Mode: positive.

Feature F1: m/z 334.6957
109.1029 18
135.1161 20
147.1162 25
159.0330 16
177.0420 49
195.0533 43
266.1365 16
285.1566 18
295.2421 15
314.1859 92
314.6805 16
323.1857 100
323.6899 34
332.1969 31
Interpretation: Formula: undetermined. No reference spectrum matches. Observed at 442 s.

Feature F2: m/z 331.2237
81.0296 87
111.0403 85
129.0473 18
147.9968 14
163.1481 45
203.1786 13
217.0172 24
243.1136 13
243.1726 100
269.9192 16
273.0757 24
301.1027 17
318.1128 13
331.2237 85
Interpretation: Best ion formula, uncertain: C19H32NaO3+. Class: Prenol lipids. This scan alone may not settle the call. (p = 0.69). Observed at 448 s.
Assigned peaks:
81.0296 = C3H6NaO+
111.0403 = C4H8NaO2+
163.1481 = C12H19+
203.1786 = C15H23+
331.2237 = precursor
Ranked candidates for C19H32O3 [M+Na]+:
CC1=CC2C(CC1OC(=O)C(C)C)C(C)CCC2C(C)(C)O, p=14%
none of these, p=86%

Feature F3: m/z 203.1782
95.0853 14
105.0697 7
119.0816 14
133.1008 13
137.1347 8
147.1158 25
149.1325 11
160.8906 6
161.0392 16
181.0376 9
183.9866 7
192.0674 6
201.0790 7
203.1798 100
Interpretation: The ion is C15H23+. Observed at 449 s.

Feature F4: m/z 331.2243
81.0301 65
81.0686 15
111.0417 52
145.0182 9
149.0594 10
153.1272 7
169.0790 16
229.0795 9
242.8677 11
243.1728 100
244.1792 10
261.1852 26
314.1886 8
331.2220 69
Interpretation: Best ion formula, uncertain: C19H32NaO3+. Class: Prenol lipids. This scan alone may not settle the call. (p = 0.69). Observed at 447 s.
Assigned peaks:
81.0301 = C3H6NaO+
111.0417 = C4H8NaO2+
149.0594 = C9H9O2+
153.1272 = C10H17O+
261.1852 = C17H25O2+ (C2H7NaO lost)
331.2220 = precursor
Ranked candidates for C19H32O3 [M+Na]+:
CC1=CC2C(CC1OC(=O)C(C)C)C(C)CCC2C(C)(C)O, p=14%
none of these, p=86%

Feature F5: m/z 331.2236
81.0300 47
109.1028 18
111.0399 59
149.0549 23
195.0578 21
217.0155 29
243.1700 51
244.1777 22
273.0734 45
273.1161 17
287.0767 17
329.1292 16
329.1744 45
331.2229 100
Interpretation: Best ion formula, uncertain: C19H32NaO3+. This scan alone may not settle the call. Much of the strong signal is not assigned to this ion. Observed at 449 s.

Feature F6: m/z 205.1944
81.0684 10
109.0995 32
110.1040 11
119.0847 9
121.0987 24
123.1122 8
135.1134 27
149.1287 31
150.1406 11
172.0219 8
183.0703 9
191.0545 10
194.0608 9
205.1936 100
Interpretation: The ion is C15H25+. Much of the strong signal is not assigned to this ion. Observed at 445 s.

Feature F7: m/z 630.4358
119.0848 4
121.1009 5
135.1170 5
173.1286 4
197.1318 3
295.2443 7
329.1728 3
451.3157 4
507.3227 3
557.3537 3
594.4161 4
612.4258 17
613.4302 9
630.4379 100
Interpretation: Best ion formula, uncertain: C37H60NO7+. Another ion of the same compound would help confirm this. (p = 0.60). Observed at 439 s.
Assigned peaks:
119.0848 = C9H11+
121.1009 = C9H13+
135.1170 = C10H15+
197.1318 = C15H17+
295.2443 = C22H31+
329.1728 = C20H25O4+
594.4161 = C37H56NO5+ (2 H2O lost)
612.4258 = C37H58NO6+ (H2O lost)
630.4379 = precursor

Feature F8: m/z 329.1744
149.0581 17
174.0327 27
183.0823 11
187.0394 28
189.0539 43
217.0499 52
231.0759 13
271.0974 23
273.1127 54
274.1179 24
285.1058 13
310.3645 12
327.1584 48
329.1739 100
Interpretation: The ion is C20H25O4+. Observed at 458 s.

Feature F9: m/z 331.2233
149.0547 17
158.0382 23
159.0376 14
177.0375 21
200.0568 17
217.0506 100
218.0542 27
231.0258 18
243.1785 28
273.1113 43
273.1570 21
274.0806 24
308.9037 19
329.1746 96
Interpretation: Best ion formula, uncertain: C19H32NaO3+. This scan alone may not settle the call. Much of the strong signal is not assigned to this ion. Observed at 450 s.

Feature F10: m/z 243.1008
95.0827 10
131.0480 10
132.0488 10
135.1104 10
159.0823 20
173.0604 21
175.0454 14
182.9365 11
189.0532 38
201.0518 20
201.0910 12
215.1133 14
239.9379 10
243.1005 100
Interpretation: Best ion formula, uncertain: C15H15O3+. Observed at 460 s.

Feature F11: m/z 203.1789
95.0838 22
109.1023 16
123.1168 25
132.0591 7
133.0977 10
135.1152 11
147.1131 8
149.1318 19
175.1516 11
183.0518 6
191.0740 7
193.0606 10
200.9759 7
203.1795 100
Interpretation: The ion is C15H23+. Observed at 450 s.

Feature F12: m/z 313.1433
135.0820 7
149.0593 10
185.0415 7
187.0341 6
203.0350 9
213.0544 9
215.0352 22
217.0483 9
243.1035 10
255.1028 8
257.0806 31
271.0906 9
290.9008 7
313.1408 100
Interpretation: C19H21O4+; most likely C19H20O4 as [M+H]+. No structure assigned. (p = 0.82). Observed at 454 s.
Assigned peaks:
149.0593 = C9H9O2+
203.0350 = C11H7O4+
213.0544 = C13H9O3+
215.0352 = C12H7O4+ (C7H14 lost)
217.0483 = C12H9O4+ (C7H12 lost)
255.1028 = C16H15O3+ (C3H6O lost)
257.0806 = C15H13O4+ (C4H8 lost)
313.1408 = precursor

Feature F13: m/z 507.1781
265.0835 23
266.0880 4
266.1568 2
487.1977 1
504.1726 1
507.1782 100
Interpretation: Best ion formula, uncertain: C30H28NaO6+. This scan alone may not settle the call. (p = 0.84). Observed at 466 s.

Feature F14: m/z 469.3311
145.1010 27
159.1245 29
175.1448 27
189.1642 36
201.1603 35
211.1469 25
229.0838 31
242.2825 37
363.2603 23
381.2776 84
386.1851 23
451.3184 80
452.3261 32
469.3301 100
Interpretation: Best ion formula, uncertain: C30H45O4+. Observed at 441 s.

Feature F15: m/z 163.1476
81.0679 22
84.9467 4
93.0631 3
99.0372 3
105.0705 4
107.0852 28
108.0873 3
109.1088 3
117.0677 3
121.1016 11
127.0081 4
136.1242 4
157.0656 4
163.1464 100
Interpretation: The ion is C12H19+. This scan alone may not settle the call. Observed at 449 s.

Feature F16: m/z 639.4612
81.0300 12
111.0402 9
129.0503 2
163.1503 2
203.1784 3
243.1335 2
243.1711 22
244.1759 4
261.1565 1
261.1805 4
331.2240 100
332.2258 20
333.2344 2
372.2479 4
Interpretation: Best ion formula, uncertain: C38H64NaO6+. (p = 0.51). Observed at 447 s.
Assigned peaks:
81.0300 = C3H6NaO+
111.0402 = C4H8NaO2+
243.1711 = C15H24NaO+

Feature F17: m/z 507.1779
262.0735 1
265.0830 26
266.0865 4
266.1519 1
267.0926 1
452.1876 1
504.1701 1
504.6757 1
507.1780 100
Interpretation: Best ion formula, uncertain: C30H28NaO6+. (p = 0.64). Observed at 467 s.
Assigned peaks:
265.0830 = C15H14NaO3+
507.1780 = precursor

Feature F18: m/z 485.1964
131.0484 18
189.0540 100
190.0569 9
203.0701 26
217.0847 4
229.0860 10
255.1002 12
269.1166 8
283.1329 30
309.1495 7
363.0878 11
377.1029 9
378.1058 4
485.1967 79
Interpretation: C30H29O6+; most likely C30H28O6 as [M+H]+. No structure assigned. Class: Coumarins and derivatives. (p = 0.89). Observed at 466 s.
Assigned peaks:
131.0484 = C9H7O+
189.0540 = C11H9O3+
203.0701 = C12H11O3+
229.0860 = C14H13O3+
255.1002 = C16H15O3+
269.1166 = C17H17O3+
283.1329 = C18H19O3+
309.1495 = C20H21O3+
363.0878 = C21H15O6+
377.1029 = C22H17O6+
485.1967 = precursor

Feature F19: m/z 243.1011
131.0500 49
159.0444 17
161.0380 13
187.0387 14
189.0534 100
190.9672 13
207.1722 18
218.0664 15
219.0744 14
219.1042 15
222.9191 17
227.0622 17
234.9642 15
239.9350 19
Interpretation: Losses from the precursor: C4H8 to 187.0387. Ranked ion formulas (unconfirmed): C15H15O3+ 0.41. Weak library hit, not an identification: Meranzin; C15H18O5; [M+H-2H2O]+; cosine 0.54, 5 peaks. Observed at 459 s.

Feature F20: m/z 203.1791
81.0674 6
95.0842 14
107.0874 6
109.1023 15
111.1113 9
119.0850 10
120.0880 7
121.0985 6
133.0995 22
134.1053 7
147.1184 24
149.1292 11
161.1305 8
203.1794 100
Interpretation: The ion is C15H23+. Observed at 447 s.

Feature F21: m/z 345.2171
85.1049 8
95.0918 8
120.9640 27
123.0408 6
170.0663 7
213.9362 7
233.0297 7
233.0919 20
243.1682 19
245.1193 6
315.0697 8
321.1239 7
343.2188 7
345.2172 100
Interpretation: Best ion formula, uncertain: C16H35NaO4P+. This scan alone may not settle the call. Observed at 466 s.

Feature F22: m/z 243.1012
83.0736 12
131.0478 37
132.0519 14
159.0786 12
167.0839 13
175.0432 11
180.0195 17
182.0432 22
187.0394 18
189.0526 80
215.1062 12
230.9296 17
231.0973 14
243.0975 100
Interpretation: Losses from the precursor: CO to 215.1062, C4H8 to 187.0394. Formula: undetermined. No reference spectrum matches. Observed at 461 s.

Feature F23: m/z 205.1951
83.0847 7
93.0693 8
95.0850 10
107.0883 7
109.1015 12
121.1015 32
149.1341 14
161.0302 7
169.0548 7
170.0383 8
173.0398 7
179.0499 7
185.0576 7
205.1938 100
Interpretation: The ion is C15H25+. Observed at 460 s.

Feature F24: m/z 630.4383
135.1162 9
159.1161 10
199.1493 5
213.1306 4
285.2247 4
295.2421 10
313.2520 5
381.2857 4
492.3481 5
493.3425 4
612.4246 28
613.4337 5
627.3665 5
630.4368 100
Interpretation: Best ion formula, uncertain: C37H60NO7+. Another ion of the same compound would help confirm this. (p = 0.60). Observed at 440 s.
Assigned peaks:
135.1162 = C10H15+
159.1161 = C12H15+
199.1493 = C15H19+
295.2421 = C22H31+
313.2520 = C22H33O+
381.2857 = C19H41O7+
612.4246 = C37H58NO6+ (H2O lost)
630.4368 = precursor

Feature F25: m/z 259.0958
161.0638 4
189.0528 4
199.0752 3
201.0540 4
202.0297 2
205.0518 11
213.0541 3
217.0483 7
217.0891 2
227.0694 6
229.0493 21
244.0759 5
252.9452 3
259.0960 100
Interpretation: C15H15O4+; most likely C15H14O4 as [M+H]+. No structure assigned. (p = 0.87). Observed at 448 s.
Assigned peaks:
189.0528 = C11H9O3+ (C4H6O lost)
199.0752 = C13H11O2+ (C2H4O2 lost)
201.0540 = C12H9O3+ (C3H6O lost)
213.0541 = C13H9O3+ (C2H6O lost)
217.0483 = C12H9O4+ (C3H6 lost)
227.0694 = C14H11O3+ (CH4O lost)
229.0493 = C13H9O4+ (C2H6 lost)
259.0960 = precursor
Ranked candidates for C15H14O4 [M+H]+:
Xanthoxyletin, COc1c2c(cc3oc(=O)ccc13)OC(C)(C)C=C2, p=24%
5-Methoxyseselin, COc1cc2c(c3oc(=O)ccc13)C=CC(C)(C)O2, p=7%
none of these, p=69%

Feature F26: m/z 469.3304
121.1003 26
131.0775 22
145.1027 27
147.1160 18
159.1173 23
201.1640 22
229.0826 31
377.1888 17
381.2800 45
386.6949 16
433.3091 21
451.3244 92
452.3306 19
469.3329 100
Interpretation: The ion is C30H45O4+. Observed at 439 s.

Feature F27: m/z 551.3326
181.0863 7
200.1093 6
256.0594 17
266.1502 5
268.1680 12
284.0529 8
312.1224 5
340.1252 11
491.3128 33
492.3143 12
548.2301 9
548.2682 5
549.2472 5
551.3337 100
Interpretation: Best ion formula, uncertain: C32H48NaO6+. This scan alone may not settle the call. Observed at 456 s.

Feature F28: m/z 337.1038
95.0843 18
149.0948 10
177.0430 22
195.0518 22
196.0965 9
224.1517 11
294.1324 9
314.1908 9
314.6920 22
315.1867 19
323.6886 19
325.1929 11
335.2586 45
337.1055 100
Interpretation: Formula: undetermined. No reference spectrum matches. Observed at 445 s.

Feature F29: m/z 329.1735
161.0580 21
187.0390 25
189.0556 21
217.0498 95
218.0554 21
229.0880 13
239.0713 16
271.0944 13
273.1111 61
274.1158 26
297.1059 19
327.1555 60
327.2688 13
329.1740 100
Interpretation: Best ion formula, uncertain: C20H25O4+. This scan alone may not settle the call. Observed at 457 s.

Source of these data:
Sample origin: Citrus sinensis
Acquired on: maXis 4G
Preparation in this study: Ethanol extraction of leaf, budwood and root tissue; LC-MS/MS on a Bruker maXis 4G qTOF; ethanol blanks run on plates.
Genotype: rootstock Swingle
Material: Roots
Strain: Hamlin scion
Health: Survivor
Setting: orchard grove
Disease rating: 1.5
Extract: ethanol
Project: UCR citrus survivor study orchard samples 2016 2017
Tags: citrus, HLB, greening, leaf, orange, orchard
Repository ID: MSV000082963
